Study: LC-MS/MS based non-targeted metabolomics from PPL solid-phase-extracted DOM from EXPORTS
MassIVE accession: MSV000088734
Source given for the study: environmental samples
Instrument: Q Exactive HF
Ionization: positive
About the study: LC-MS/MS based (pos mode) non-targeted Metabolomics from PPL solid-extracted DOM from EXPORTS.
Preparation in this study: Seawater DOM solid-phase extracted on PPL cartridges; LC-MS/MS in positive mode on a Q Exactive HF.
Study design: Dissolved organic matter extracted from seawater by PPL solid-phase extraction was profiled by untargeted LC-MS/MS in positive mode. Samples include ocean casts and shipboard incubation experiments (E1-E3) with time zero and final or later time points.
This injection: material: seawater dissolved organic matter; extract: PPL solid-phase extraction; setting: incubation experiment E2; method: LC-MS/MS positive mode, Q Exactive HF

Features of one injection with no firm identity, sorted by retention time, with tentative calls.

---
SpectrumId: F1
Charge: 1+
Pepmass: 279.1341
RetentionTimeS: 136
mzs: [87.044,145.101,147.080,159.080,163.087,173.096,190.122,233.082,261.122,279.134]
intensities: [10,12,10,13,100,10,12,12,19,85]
annotation: ["C4H7O2+","C11H13+","C10H11O+","C11H11O+","C9H11N2O+","C12H13O+","C12H16NO+","C13H13O4+",null,"precursor"]
Result: Best ion formula, uncertain: C14H19N2O4+.

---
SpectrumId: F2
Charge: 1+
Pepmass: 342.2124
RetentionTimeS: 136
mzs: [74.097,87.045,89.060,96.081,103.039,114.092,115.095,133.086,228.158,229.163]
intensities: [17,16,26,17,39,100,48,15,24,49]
annotation: ["C4H12N+","C4H7O2+","C4H9O2+","C6H10N+","C4H7O3+","C6H12NO+",null,"C6H13O3+",null,null]
Result: Best ion formula, uncertain: C14H32NO8+.

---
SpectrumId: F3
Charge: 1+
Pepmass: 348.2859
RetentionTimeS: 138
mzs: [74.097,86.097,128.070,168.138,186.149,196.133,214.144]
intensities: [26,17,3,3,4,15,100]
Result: Fragments with one fitting formula: 86.097 C5H12N+, 74.097 C4H12N+. Commonly read as 86.097 (leucine or isoleucine immonium), though other structures fit.
